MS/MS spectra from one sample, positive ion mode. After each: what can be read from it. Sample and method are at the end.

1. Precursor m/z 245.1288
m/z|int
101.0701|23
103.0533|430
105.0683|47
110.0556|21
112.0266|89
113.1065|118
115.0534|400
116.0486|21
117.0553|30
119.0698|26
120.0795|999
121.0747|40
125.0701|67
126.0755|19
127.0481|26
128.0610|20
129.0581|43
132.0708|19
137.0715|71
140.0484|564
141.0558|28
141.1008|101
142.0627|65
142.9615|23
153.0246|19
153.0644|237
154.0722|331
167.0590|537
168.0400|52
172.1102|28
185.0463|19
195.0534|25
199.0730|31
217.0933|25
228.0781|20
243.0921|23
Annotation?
[M+H]+ of C14H16N2O2; probably cyclo(L-Phe-D-Pro), O=C1NC(Cc2ccccc2)C(=O)N2CCCC12 or a near isomer. Likely class: Carboxylic acids and derivatives. Confidence 0.72. Eluted at 8.3 min.
Peak assignments: 167.0590 C11H7N2+ (C3H10O2 lost) | 154.0722 C7H10N2O2+• | 153.0644 C7H9N2O2+ (C7H8 lost) | 141.1008 C7H13N2O+ (C7H4O lost) | 140.0484 C10H6N+ (C4H11NO2 lost) | 125.0701 C6H9N2O+ (C8H8O lost) | 120.0795 C8H10N+ (C6H7NO2 lost) | 115.0534 C9H7+ (C5H10N2O2 lost) | 113.1065 C6H13N2+ (C8H4O2 lost) | 103.0533 C8H7+ (C6H10N2O2 lost)
Possible structures for C14H16N2O2 [M+H]+ (probability): cyclo(L-Phe-D-Pro), O=C1NC(Cc2ccccc2)C(=O)N2CCCC12: 72% | not listed: 28%

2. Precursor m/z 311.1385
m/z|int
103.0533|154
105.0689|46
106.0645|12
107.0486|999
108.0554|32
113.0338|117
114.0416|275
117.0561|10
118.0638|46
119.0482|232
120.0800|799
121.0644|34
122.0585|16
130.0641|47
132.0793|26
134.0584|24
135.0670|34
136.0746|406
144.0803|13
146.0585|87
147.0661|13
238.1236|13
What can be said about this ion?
[M+H]+ of C18H18N2O3; probably cyclo(L-Tyr-Phe), O=C1NC(Cc2ccc(O)cc2)C(=O)NC1Cc1ccccc1 or a near isomer. Confidence 0.75. Eluted at 7.9 min.
Peak assignments: 146.0585 C9H8NO+ (C9H11NO2 lost) | 136.0746 C8H10NO+ (C10H9NO2 lost) | 130.0641 C9H8N+ (C9H11NO3 lost) | 120.0800 C8H10N+ (C10H9NO3 lost) | 119.0482 C8H7O+ (C10H12N2O2 lost) | 118.0638 C8H8N+ (C10H11NO3 lost) | 113.0338 C4H5N2O2+ (C14H14O lost) | 107.0486 C7H7O+ | 105.0689 C8H9+ | 103.0533 C8H7+
Possible structures for C18H18N2O3 [M+H]+ (probability): cyclo(L-Tyr-Phe), O=C1NC(Cc2ccc(O)cc2)C(=O)NC1Cc1ccccc1: 75% | not listed: 25%

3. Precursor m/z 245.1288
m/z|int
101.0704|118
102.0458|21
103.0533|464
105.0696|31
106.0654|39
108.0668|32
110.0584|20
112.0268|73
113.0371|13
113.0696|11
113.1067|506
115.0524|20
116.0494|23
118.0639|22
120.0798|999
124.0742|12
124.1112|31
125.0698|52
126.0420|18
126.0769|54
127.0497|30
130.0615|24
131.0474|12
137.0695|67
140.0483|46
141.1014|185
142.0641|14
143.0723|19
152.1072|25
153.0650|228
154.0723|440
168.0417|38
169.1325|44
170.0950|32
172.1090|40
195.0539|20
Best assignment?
[M+H]+ of C14H16N2O2; a weak lead is cyclo(L-Phe-D-Pro), O=C1NC(Cc2ccccc2)C(=O)N2CCCC12 or something close to it. Confidence 0.65. Eluted at 8.1 min.
Peak assignments: 154.0723 C7H10N2O2+• | 153.0650 C7H9N2O2+ (C7H8 lost) | 141.1014 C7H13N2O+ (C7H4O lost) | 140.0483 C10H6N+ (C4H11NO2 lost) | 137.0695 C7H9N2O+ (C7H8O lost) | 125.0698 C6H9N2O+ (C8H8O lost) | 120.0798 C8H10N+ (C6H7NO2 lost) | 113.1067 C6H13N2+ (C8H4O2 lost) | 103.0533 C8H7+ (C6H10N2O2 lost) | 101.0704 C4H9N2O+ (C10H8O lost)
Possible structures for C14H16N2O2 [M+H]+ (probability): cyclo(L-Phe-D-Pro), O=C1NC(Cc2ccccc2)C(=O)N2CCCC12: 65% | not listed: 35%

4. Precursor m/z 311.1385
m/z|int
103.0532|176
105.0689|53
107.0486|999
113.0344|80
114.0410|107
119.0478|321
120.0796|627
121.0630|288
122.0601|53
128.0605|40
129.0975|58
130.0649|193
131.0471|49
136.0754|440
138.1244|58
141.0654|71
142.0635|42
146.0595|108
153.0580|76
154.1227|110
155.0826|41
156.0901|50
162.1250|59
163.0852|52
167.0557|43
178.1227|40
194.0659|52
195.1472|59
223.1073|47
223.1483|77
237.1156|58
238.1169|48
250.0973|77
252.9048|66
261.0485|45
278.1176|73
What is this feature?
[M+H]+ of C18H18N2O3; probably cyclo(L-Tyr-Phe), O=C1NC(Cc2ccc(O)cc2)C(=O)NC1Cc1ccccc1 or a near isomer. Likely class: Carboxylic acids and derivatives. Confidence 0.71. Eluted at 8.1 min.
Peak assignments: 223.1483 C17H19+ (CN2O3 lost) | 223.1073 C11H15N2O3+ (C7H4 lost) | 163.0852 C9H11N2O+ (C9H8O2 lost) | 146.0595 C9H8NO+ (C9H11NO2 lost) | 141.0654 C6H9N2O2+ (C12H10O lost) | 136.0754 C8H10NO+ (C10H9NO2 lost) | 130.0649 C9H8N+ (C9H11NO3 lost) | 122.0601 C7H8NO+ (C11H11NO2 lost) | 120.0796 C8H10N+ (C10H9NO3 lost) | 119.0478 C8H7O+ (C10H12N2O2 lost) | 113.0344 C4H5N2O2+ (C14H14O lost) | 107.0486 C7H7O+ | 105.0689 C8H9+ | 103.0532 C8H7+
Possible structures for C18H18N2O3 [M+H]+ (probability): cyclo(L-Tyr-Phe), O=C1NC(Cc2ccc(O)cc2)C(=O)NC1Cc1ccccc1: 71% | not listed: 29%

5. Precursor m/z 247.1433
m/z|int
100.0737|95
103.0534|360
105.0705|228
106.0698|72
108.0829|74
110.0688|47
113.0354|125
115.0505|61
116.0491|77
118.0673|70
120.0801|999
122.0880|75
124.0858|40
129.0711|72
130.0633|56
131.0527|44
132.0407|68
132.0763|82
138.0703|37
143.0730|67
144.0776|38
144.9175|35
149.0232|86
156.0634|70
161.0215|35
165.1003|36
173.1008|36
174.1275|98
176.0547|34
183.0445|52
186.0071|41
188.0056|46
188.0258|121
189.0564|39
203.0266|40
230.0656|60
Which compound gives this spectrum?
Ion formula probably C14H19N2O2+. Confidence 0.88. Eluted at 8.7 min.
Peak assignments: 174.1275 C12H16N+ (C2H3NO2 lost) | 120.0801 C8H10N+ (C6H9NO2 lost) | 116.0491 C8H6N+ (C6H13NO2 lost) | 115.0505 C4H7N2O2+ (C10H12 lost) | 103.0534 C8H7+ (C6H12N2O2 lost)

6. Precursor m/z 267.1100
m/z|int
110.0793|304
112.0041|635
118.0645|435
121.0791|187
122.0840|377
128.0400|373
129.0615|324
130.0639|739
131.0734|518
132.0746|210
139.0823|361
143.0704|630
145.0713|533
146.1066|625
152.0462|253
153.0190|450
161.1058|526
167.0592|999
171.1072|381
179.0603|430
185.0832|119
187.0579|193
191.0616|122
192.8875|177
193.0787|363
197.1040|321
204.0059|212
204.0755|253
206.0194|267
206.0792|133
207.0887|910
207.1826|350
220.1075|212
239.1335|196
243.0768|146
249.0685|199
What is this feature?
Composition C14H16N2NaO2+; not identified further. Another ion of the same compound would help confirm this. Eluted at 7.9 min.

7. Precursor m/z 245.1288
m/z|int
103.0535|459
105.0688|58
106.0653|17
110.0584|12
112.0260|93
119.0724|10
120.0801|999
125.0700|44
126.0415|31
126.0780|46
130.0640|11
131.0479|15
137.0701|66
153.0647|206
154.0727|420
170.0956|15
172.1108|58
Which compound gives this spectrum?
[M+H]+ of C14H16N2O2; a weak lead is cyclo(L-Phe-D-Pro), O=C1NC(Cc2ccccc2)C(=O)N2CCCC12 or something close to it. Confidence 0.63. Eluted at 7.9 min.
Peak assignments: 172.1108 C12H14N+ (C2H3NO2 lost) | 154.0727 C7H10N2O2+• | 153.0647 C7H9N2O2+ (C7H8 lost) | 137.0701 C7H9N2O+ (C7H8O lost) | 125.0700 C6H9N2O+ (C8H8O lost) | 120.0801 C8H10N+ (C6H7NO2 lost) | 105.0688 C8H9+ (C6H8N2O2 lost) | 103.0535 C8H7+ (C6H10N2O2 lost)
Possible structures for C14H16N2O2 [M+H]+ (probability): cyclo(L-Phe-D-Pro), O=C1NC(Cc2ccccc2)C(=O)N2CCCC12: 63% | not listed: 37%

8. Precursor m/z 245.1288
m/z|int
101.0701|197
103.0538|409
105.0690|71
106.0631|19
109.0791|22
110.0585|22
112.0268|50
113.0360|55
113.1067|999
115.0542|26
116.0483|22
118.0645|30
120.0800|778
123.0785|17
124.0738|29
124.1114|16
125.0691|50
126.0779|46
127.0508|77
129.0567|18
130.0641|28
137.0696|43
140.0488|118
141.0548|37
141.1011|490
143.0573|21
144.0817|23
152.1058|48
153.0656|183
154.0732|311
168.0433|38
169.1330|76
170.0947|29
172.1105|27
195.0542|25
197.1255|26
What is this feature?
[M+H]+ of C14H16N2O2; a weak lead is cyclo(L-Phe-D-Pro), O=C1NC(Cc2ccccc2)C(=O)N2CCCC12 or something close to it. Confidence 0.65. Eluted at 8.2 min.
Peak assignments: 154.0732 C7H10N2O2+• | 153.0656 C7H9N2O2+ (C7H8 lost) | 152.1058 C9H14NO+ (C5H3NO lost) | 141.1011 C7H13N2O+ (C7H4O lost) | 140.0488 C10H6N+ (C4H11NO2 lost) | 137.0696 C7H9N2O+ (C7H8O lost) | 120.0800 C8H10N+ (C6H7NO2 lost) | 113.1067 C6H13N2+ (C8H4O2 lost) | 105.0690 C8H9+ (C6H8N2O2 lost) | 103.0538 C8H7+ (C6H10N2O2 lost) | 101.0701 C4H9N2O+ (C10H8O lost)
Possible structures for C14H16N2O2 [M+H]+ (probability): cyclo(L-Phe-D-Pro), O=C1NC(Cc2ccccc2)C(=O)N2CCCC12: 65% | not listed: 35%

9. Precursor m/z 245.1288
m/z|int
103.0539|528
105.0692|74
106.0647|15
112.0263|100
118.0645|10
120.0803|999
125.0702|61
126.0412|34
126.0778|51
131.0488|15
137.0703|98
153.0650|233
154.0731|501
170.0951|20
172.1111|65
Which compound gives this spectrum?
[M+H]+ of C14H16N2O2; probably cyclo(L-Phe-D-Pro), O=C1NC(Cc2ccccc2)C(=O)N2CCCC12 or a near isomer. Confidence 0.81. Eluted at 7.9 min.
Peak assignments: 172.1111 C12H14N+ (C2H3NO2 lost) | 154.0731 C7H10N2O2+• | 153.0650 C7H9N2O2+ (C7H8 lost) | 137.0703 C7H9N2O+ (C7H8O lost) | 125.0702 C6H9N2O+ (C8H8O lost) | 120.0803 C8H10N+ (C6H7NO2 lost) | 105.0692 C8H9+ (C6H8N2O2 lost) | 103.0539 C8H7+ (C6H10N2O2 lost)
Possible structures for C14H16N2O2 [M+H]+ (probability): cyclo(L-Phe-D-Pro), O=C1NC(Cc2ccccc2)C(=O)N2CCCC12: 81% | not listed: 19%

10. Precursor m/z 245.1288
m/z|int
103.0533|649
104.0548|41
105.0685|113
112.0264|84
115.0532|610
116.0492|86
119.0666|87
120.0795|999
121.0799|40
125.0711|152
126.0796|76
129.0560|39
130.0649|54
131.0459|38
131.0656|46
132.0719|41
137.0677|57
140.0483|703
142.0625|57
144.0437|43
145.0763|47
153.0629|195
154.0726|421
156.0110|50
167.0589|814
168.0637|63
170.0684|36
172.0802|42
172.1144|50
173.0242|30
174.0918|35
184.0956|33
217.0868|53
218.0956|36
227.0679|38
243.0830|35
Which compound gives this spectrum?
[M+H]+ of C14H16N2O2; probably cyclo(L-Phe-D-Pro), O=C1NC(Cc2ccccc2)C(=O)N2CCCC12 or a near isomer. Confidence 0.72. Eluted at 8.5 min.
Peak assignments: 167.0589 C11H7N2+ (C3H10O2 lost) | 154.0726 C7H10N2O2+• | 145.0763 C9H9N2+ (C5H8O2 lost) | 144.0437 C9H6NO+ (C5H11NO lost) | 140.0483 C10H6N+ (C4H11NO2 lost) | 130.0649 C9H8N+ (C5H9NO2 lost) | 125.0711 C6H9N2O+ (C8H8O lost) | 120.0795 C8H10N+ (C6H7NO2 lost) | 116.0492 C8H6N+ (C6H11NO2 lost) | 115.0532 C9H7+ (C5H10N2O2 lost) | 105.0685 C8H9+ (C6H8N2O2 lost) | 103.0533 C8H7+ (C6H10N2O2 lost)
Possible structures for C14H16N2O2 [M+H]+ (probability): cyclo(L-Phe-D-Pro), O=C1NC(Cc2ccccc2)C(=O)N2CCCC12: 72% | not listed: 28%

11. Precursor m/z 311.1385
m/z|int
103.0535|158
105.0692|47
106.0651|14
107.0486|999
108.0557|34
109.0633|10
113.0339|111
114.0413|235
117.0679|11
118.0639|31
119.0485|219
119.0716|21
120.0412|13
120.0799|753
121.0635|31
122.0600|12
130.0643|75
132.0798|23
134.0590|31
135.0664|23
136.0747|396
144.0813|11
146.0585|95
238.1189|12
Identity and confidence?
[M+H]+ of C18H18N2O3; probably cyclo(L-Tyr-Phe), O=C1NC(Cc2ccc(O)cc2)C(=O)NC1Cc1ccccc1 or a near isomer. Likely class: Carboxylic acids and derivatives. Confidence 0.75. Eluted at 8.0 min.
Peak assignments: 146.0585 C9H8NO+ (C9H11NO2 lost) | 136.0747 C8H10NO+ (C10H9NO2 lost) | 130.0643 C9H8N+ (C9H11NO3 lost) | 120.0799 C8H10N+ (C10H9NO3 lost) | 119.0485 C8H7O+ (C10H12N2O2 lost) | 113.0339 C4H5N2O2+ (C14H14O lost) | 107.0486 C7H7O+ | 105.0692 C8H9+ | 103.0535 C8H7+
Possible structures for C18H18N2O3 [M+H]+ (probability): cyclo(L-Tyr-Phe), O=C1NC(Cc2ccc(O)cc2)C(=O)NC1Cc1ccccc1: 75% | not listed: 25%

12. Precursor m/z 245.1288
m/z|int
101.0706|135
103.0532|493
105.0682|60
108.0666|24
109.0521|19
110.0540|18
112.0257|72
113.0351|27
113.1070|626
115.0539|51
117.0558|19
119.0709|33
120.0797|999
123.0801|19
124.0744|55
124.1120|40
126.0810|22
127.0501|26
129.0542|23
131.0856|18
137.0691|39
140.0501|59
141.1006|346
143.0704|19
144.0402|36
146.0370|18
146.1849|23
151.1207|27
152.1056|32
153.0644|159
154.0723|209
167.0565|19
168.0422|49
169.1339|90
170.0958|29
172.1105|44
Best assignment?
[M+H]+ of C14H16N2O2; a weak lead is cyclo(L-Phe-D-Pro), O=C1NC(Cc2ccccc2)C(=O)N2CCCC12 or something close to it. Confidence 0.65. Eluted at 8.2 min.
Peak assignments: 172.1105 C12H14N+ (C2H3NO2 lost) | 154.0723 C7H10N2O2+• | 153.0644 C7H9N2O2+ (C7H8 lost) | 124.1120 C8H14N+ (C6H3NO2 lost) | 124.0744 C7H10NO+ (C7H7NO lost) | 120.0797 C8H10N+ (C6H7NO2 lost) | 115.0539 C9H7+ (C5H10N2O2 lost) | 113.1070 C6H13N2+ (C8H4O2 lost) | 103.0532 C8H7+ (C6H10N2O2 lost) | 101.0706 C4H9N2O+ (C10H8O lost)
Possible structures for C14H16N2O2 [M+H]+ (probability): cyclo(L-Phe-D-Pro), O=C1NC(Cc2ccccc2)C(=O)N2CCCC12: 65% | not listed: 35%

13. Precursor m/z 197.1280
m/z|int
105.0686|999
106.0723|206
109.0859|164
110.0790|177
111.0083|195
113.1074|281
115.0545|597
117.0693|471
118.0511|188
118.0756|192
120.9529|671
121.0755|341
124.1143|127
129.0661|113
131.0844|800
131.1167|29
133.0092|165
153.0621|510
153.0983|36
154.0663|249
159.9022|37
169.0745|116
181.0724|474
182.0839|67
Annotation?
Ion formula probably C10H17N2O2+. Eluted at 8.3 min.

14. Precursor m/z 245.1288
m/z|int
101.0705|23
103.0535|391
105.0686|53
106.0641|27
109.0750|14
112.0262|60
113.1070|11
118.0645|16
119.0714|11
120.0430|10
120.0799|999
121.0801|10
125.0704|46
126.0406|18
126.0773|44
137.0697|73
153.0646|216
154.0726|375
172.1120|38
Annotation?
[M+H]+ of C14H16N2O2; a weak lead is cyclo(L-Phe-D-Pro), O=C1NC(Cc2ccccc2)C(=O)N2CCCC12 or something close to it. Confidence 0.63. Eluted at 8.0 min.
Peak assignments: 154.0726 C7H10N2O2+• | 153.0646 C7H9N2O2+ (C7H8 lost) | 137.0697 C7H9N2O+ (C7H8O lost) | 125.0704 C6H9N2O+ (C8H8O lost) | 120.0799 C8H10N+ (C6H7NO2 lost) | 105.0686 C8H9+ (C6H8N2O2 lost) | 103.0535 C8H7+ (C6H10N2O2 lost)
Possible structures for C14H16N2O2 [M+H]+ (probability): cyclo(L-Phe-D-Pro), O=C1NC(Cc2ccccc2)C(=O)N2CCCC12: 63% | not listed: 37%

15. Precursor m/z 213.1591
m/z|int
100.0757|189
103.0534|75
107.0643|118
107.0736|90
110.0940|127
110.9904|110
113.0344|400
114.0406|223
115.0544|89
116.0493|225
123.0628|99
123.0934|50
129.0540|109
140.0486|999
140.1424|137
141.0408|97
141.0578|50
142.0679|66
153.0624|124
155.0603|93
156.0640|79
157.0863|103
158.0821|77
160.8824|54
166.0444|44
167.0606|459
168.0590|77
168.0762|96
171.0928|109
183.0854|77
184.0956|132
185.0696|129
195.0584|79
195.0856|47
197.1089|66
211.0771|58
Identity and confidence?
Ion formula probably C11H21N2O2+. Much of the strong signal is not assigned to this ion. Eluted at 8.1 min.

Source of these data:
Organism listed for the study: Environmental
MS platform: Agilent 6545 LC/Q-TOF
This injection: medium: GAM medium; treatment: Clofazimine
Study: Drug metabolism by the human gut microbiome
Tags: Human microbiome, drug metabolism
Repository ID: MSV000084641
